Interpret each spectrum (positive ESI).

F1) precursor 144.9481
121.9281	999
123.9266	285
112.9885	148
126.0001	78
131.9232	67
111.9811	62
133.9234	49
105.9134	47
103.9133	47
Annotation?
Reads as inorganic or metal-containing ion. Eluted at 4.9 min.

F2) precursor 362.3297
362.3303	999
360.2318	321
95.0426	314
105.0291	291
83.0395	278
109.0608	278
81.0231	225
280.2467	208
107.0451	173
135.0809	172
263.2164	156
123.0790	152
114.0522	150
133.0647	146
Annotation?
Low-mass fragments fit 135.0809 C9H11O+. Eluted at 4.2 min.

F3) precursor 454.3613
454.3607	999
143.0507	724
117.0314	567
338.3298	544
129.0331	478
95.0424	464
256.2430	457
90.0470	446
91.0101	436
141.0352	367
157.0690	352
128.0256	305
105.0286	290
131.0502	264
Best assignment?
Low-mass fragments fit 129.0331 C9H5O+. Eluted at 4.3 min.

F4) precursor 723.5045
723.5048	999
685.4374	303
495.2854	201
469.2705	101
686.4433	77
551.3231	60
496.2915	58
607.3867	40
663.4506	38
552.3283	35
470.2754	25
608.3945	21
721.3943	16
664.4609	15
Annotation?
Best ion formula, uncertain: C39H72NaO10+. A better scan would help confirm this. Eluted at 5.1 min.

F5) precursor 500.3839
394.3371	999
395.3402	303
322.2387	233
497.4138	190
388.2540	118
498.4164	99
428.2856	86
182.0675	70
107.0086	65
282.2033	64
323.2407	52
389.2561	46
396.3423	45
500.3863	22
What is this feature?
Formula candidates: C26H56NNaO4P+ 0.17. Eluted at 5.1 min.

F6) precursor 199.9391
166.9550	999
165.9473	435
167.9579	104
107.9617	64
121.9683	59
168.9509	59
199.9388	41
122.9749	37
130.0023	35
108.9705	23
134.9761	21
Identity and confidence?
Reads as inorganic or metal-containing ion. Eluted at 4.7 min.

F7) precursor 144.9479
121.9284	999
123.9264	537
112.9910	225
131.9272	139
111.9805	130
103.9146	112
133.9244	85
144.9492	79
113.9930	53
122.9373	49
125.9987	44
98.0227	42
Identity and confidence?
Reads as inorganic or metal-containing ion. Eluted at 5.5 min.

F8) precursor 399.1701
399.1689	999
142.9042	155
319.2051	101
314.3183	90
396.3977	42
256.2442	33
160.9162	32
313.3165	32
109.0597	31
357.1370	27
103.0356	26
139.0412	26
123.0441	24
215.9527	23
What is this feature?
No annotation. Eluted at 5.2 min.

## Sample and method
Organism or sample type: Pseudo-nitzschia multistriata
Mass spectrometer: impact HD
Run details: extract: methanol; C18 solid phase extraction; material: culture supernatant (exometabolome)
Study: Pseudo-nitzschia multistriata
